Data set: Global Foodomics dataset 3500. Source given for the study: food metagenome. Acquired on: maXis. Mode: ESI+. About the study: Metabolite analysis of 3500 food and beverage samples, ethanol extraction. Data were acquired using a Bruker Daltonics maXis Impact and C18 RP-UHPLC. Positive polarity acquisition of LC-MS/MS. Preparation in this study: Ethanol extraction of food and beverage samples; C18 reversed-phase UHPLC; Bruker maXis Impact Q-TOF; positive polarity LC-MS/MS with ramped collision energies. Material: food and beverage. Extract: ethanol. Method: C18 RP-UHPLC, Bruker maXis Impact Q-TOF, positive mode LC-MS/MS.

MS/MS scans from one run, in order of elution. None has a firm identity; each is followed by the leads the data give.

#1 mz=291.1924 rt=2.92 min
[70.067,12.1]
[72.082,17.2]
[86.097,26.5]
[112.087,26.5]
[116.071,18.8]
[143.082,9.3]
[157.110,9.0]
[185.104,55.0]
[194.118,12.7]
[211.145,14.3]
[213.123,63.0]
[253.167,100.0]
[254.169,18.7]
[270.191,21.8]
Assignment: By mass alone: 143.082 C6H11N2O2+, 116.071 C5H10NO2+, 112.087 C5H10N3+, 86.097 C5H12N+, 72.082 C4H10N+. Formula: undetermined. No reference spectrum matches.

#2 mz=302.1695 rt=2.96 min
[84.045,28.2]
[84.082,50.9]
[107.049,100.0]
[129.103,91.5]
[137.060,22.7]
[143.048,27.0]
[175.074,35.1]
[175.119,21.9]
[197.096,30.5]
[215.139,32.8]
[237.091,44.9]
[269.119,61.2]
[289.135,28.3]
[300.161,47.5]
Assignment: By mass alone: 129.103 C6H13N2O+, 107.049 C7H7O+, 84.082 C5H10N+, 84.045 C4H6NO+. Formula: undetermined. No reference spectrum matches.

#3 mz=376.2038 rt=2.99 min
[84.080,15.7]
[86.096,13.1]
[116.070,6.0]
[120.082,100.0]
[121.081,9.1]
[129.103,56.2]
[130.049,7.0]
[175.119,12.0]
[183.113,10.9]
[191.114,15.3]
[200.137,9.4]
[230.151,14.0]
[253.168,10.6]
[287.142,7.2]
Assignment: By mass alone: 129.103 C6H13N2O+, 120.082 C8H10N+, 116.070 C5H10NO2+. Formula: undetermined. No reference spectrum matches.

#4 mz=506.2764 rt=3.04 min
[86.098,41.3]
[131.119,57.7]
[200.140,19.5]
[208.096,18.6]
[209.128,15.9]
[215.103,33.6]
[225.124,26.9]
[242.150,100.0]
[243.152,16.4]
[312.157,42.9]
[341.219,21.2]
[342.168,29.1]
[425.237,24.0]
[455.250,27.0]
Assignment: By mass alone: 131.119 C6H15N2O+. Formula: undetermined. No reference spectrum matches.

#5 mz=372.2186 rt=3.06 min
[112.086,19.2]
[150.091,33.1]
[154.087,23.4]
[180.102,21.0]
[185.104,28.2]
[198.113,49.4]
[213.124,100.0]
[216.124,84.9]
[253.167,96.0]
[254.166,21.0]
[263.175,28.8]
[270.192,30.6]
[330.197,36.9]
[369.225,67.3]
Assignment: By mass alone: 154.087 C8H12NO2+. Formula: undetermined. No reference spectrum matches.

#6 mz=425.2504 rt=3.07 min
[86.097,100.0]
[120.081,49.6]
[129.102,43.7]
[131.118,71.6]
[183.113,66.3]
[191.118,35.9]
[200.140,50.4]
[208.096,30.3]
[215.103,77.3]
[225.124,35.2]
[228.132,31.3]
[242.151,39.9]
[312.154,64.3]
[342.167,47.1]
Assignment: By mass alone: 120.081 C8H10N+, 86.097 C5H12N+. Formula: undetermined. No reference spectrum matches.

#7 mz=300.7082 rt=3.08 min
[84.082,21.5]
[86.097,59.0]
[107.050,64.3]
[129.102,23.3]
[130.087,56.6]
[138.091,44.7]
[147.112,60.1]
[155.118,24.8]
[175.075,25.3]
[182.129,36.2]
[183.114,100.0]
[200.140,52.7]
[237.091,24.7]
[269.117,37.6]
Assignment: By mass alone: 86.097 C5H12N+. Formula: undetermined. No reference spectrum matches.

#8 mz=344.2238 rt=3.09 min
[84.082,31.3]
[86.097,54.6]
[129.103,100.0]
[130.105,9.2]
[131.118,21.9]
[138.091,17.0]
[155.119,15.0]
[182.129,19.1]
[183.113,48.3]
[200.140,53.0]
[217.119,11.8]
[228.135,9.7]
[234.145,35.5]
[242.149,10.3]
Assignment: Best ion formula, uncertain: C21H30NO3+. The call may need more than this one scan. Some main peaks are unassigned, so the spectrum may be mixed.
